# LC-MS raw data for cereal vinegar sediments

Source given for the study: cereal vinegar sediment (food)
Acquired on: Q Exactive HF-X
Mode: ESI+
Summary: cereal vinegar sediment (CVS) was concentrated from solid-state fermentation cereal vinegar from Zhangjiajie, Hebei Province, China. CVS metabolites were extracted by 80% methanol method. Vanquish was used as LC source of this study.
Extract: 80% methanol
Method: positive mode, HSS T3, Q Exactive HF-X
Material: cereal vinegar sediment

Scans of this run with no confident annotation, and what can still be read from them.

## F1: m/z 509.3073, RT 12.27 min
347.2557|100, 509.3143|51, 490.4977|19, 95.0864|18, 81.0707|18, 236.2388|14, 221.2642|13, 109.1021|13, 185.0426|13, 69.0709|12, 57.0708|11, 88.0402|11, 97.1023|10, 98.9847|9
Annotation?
Mass differences fit C6H10O5 to 347.2557. Fragments with one fitting formula: 109.1021 C8H13+, 95.0864 C7H11+, 88.0402 C3H6NO2+, 81.0707 C6H9+.

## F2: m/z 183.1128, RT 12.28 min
183.1135|100 (C9H15N2O2+ (precursor)), 165.1028|75 (C9H13N2O+ (loss of H2O)), 113.9643|24, 141.9592|16, 118.9679|15, 135.0922|12 (C8H11N2+ (loss of CH4O2)), 141.9840|10, 123.0923|8 (C7H11N2+ (loss of C2H4O2)), 97.9695|7, 72.9379|7, 159.9697|6, 139.0871|4 (C7H11N2O+ (loss of C2H4O)), 131.9748|2, 100.9576|2
What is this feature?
Best ion formula, uncertain: C9H15N2O2+.

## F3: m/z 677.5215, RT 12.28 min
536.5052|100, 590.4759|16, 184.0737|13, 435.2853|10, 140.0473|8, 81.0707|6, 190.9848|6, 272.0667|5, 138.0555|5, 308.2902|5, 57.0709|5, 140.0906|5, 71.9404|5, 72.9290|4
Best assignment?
Mass differences fit C2H8NO4P to 536.5052. Fragments with one fitting formula: 138.0555 C7H8NO2+, 81.0707 C6H9+.

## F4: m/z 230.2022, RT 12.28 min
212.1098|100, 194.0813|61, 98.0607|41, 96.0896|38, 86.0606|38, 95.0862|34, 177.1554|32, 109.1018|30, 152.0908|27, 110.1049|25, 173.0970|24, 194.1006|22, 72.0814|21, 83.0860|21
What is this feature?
Not annotated.

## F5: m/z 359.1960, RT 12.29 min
242.1546|100 (C16H20NO+), 214.1234|40 (C14H16NO+), 318.0941|12, 200.1074|11 (C13H14NO+), 313.2133|10, 62.0607|8 (C2H8NO+), 69.0706|7 (C5H9+), 86.0969|5 (C5H12N+), 243.1588|4, 166.1235|4 (C10H16NO+), 270.1486|4, 323.2763|4, 130.0870|4, 242.1207|4
Annotation?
Best ion formula, uncertain: C20H27N2O4+.

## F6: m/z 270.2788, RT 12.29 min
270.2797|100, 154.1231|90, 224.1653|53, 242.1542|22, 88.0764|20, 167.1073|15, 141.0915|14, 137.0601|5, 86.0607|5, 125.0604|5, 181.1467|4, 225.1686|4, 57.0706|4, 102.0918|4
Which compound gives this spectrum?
Best ion formula, uncertain: C17H36NO+. Possibly formed in the source.

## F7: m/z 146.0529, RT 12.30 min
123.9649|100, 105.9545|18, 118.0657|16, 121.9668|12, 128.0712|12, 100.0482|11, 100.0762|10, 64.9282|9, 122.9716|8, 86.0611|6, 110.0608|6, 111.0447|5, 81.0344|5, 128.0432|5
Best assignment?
Best ion formula, uncertain: C6H9O4+. What was isolated is the M+1 isotope of that ion.

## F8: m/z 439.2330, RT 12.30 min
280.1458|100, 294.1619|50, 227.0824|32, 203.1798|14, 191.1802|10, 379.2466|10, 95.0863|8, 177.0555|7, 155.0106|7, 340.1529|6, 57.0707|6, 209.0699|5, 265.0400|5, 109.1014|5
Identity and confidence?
Fragments with one fitting formula: 95.0863 C7H11+, 57.0707 C4H9+.

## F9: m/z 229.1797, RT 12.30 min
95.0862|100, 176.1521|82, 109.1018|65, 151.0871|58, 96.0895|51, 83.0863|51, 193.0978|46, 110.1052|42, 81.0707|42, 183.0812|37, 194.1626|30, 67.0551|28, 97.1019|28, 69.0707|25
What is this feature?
Best ion formula, uncertain: C13H25O3+. This spectrum alone may not be enough to confirm it.

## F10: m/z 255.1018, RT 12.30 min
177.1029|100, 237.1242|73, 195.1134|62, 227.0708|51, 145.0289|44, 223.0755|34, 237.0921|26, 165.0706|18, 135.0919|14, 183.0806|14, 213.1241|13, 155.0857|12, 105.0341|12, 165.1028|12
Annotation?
C16H15O3+; most likely C16H14O3 as [M+H]+. No structure assigned.

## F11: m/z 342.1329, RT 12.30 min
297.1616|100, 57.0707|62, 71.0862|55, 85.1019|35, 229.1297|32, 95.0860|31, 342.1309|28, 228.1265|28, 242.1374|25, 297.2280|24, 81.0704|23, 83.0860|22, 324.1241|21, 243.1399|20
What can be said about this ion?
Mass differences fit H2O to 324.1241. Fragments with one fitting formula: 95.0860 C7H11+, 85.1019 C6H13+, 83.0860 C6H11+, 81.0704 C6H9+, 71.0862 C5H11+.

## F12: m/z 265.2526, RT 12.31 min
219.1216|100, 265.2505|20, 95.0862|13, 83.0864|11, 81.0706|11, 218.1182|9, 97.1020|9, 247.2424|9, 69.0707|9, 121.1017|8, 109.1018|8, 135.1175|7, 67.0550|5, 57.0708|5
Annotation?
Ion formula C18H33O+; adduct and structure open. Much of the strong signal is not assigned to this ion.

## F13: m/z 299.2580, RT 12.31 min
211.0763|100, 299.2601|87 (C18H35O3+ (precursor)), 57.0707|61 (C4H9+), 71.0865|45 (C5H11+), 95.0863|43 (C7H11+), 81.0708|28 (C6H9+), 85.1020|28 (C6H13+), 69.0707|28 (C5H9+), 109.1016|27 (C8H13+), 57.0344|23 (C3H5O+), 183.0813|22, 83.0861|18 (C6H11+), 97.1015|17 (C7H13+), 239.1076|16
Best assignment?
Ion formula C18H35O3+; adduct and structure open.

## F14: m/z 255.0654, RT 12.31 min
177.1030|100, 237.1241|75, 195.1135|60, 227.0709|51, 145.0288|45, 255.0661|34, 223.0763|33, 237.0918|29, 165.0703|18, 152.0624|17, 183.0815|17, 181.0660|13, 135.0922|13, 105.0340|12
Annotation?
Best ion formula, uncertain: C15H11O4+. A better scan would help confirm this.

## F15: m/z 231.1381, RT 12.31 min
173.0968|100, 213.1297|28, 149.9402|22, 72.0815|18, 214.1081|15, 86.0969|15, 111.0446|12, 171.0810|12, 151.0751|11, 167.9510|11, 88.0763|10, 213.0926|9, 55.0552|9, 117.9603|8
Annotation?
Mass differences fit H2O to 213.1297. Fragments with one fitting formula: 111.0446 C6H7O2+, 86.0969 C5H12N+, 72.0815 C4H10N+.

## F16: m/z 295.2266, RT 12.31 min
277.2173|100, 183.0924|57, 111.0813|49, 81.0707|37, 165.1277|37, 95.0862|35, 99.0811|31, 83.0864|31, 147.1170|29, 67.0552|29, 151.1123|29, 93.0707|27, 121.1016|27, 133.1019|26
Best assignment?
Mass differences fit H2O to 277.2173. Fragments with one fitting formula: 151.1123 C10H15O+, 147.1170 C11H15+, 133.1019 C10H13+, 121.1016 C9H13+, 111.0813 C7H11O+, 99.0811 C6H11O+, 95.0862 C7H11+, 93.0707 C7H9+, 83.0864 C6H11+, 81.0707 C6H9+.

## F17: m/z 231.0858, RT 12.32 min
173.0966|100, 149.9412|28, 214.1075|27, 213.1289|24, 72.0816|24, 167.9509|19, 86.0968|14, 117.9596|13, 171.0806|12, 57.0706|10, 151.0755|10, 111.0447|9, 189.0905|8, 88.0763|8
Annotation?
Fragments with one fitting formula: 111.0447 C6H7O2+, 88.0763 C4H10NO+, 72.0816 C4H10N+, 57.0706 C4H9+.

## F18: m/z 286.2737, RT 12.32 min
268.2640|100 (C17H34NO+ (loss of H2O)), 240.1402|58, 286.2766|49 (C17H36NO2+ (precursor)), 241.0981|38, 120.0816|26, 100.0764|26 (C5H10NO+), 86.0608|22 (C4H8NO+), 192.1389|20, 57.0706|19 (C4H9+), 245.1293|18, 228.1391|17, 155.1072|15 (C9H15O2+), 95.0858|13 (C7H11+), 104.0709|11 (C4H10NO2+)
Which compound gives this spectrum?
C17H36NO2+; most likely C17H35NO2 as [M+H]+. No structure assigned.

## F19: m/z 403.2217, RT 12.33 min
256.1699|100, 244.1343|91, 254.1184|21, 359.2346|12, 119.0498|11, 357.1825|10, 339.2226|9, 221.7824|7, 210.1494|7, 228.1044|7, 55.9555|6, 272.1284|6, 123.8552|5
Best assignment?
Mass differences fit CO2 to 359.2346, C2H6O to 357.1825. Tentative formulas, best first: C22H31N2O5+, score 0.38.

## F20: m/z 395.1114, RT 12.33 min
395.1122|100 (C22H19O7+ (precursor)), 307.0967|78, 293.0822|74 (C18H13O4+), 377.1028|71 (C22H17O6+ (loss of H2O)), 95.0859|60 (C7H11+), 349.1564|51, 335.0937|49 (C20H15O5+ (loss of C2H4O2)), 353.1040|35 (C20H17O6+ (loss of C2H2O)), 57.0706|34 (C4H9+), 81.0704|32 (C6H9+), 109.1019|30, 279.2337|30, 279.1032|29 (C18H15O3+), 145.0623|28
Which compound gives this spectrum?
Best ion formula, uncertain: C22H19O7+. A better scan would help confirm this.

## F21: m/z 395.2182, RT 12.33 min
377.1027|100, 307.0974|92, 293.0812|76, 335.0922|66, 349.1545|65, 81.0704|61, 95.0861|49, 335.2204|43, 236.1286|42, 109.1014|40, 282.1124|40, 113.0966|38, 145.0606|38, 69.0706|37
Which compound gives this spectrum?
Fragments with one fitting formula: 113.0966 C7H13O+, 109.1014 C8H13+, 95.0861 C7H11+, 81.0704 C6H9+, 69.0706 C5H9+.

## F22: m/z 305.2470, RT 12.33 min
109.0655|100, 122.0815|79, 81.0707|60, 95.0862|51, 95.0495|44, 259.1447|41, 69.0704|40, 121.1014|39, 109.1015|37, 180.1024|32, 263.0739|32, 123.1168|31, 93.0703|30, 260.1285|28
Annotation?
Fragments with one fitting formula: 121.1014 C9H13+, 109.1015 C8H13+, 109.0655 C7H9O+, 95.0862 C7H11+, 95.0495 C6H7O+, 93.0703 C7H9+, 81.0707 C6H9+, 69.0704 C5H9+.

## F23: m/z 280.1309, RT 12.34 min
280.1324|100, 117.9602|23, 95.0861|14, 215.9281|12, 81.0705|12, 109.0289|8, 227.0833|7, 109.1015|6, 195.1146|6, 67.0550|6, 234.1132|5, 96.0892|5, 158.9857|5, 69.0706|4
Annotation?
Best ion formula, uncertain: C16H19NNaO2+. Another ion of the same compound would help confirm this.

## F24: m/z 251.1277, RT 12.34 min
205.1358|100, 233.1187|83 (C14H17O3+ (loss of H2O)), 95.0862|53 (C7H11+), 81.0706|48 (C6H9+), 187.1125|44 (C13H15O+ (loss of CH2O2 + H2O)), 234.1141|41, 233.1544|41, 109.1017|41 (C8H13+), 69.0706|40 (C5H9+), 191.1172|39, 81.0341|37 (C5H5O+), 130.0090|31, 169.1011|26 (C13H13+ (loss of CH6O4)), 222.1077|26
Identity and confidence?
Ion formula C14H19O4+; adduct and structure open.

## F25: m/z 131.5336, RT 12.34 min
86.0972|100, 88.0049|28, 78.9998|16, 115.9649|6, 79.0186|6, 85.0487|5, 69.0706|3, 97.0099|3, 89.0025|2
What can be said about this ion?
No confident match or formula.

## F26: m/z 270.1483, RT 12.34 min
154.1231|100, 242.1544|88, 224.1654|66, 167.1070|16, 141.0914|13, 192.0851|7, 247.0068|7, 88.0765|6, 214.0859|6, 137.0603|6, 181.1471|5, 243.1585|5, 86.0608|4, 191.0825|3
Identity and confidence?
Mass differences fit CO to 242.1544. Fragments with one fitting formula: 154.1231 C9H16NO+, 141.0914 C8H13O2+, 88.0765 C4H10NO+.

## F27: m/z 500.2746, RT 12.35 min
341.1869|100 (C16H31NaO4P+), 256.1697|20, 195.0040|15 (C3H9NaO6P+), 383.1961|6, 284.1642|3, 186.8401|2, 51.0282|2
Annotation?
[M+Na]+ of C23H44NO7P; a weak lead is GP-NAE 18:2, CCCCCC=CCC=CCCCCCCCC(=O)NCCOP(=O)(O)OCC(O)CO or something close to it. Another ion of the same compound would help confirm this.

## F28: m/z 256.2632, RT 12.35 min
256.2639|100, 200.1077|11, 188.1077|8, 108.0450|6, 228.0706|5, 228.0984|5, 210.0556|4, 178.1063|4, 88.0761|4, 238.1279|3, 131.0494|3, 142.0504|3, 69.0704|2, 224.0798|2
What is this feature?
Fragments with one fitting formula: 88.0761 C4H10NO+, 69.0704 C5H9+.

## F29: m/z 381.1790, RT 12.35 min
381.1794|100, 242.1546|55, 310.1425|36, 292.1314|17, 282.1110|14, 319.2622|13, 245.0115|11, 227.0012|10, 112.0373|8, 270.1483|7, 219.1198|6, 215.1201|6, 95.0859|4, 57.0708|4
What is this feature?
Fragments with one fitting formula: 95.0859 C7H11+.
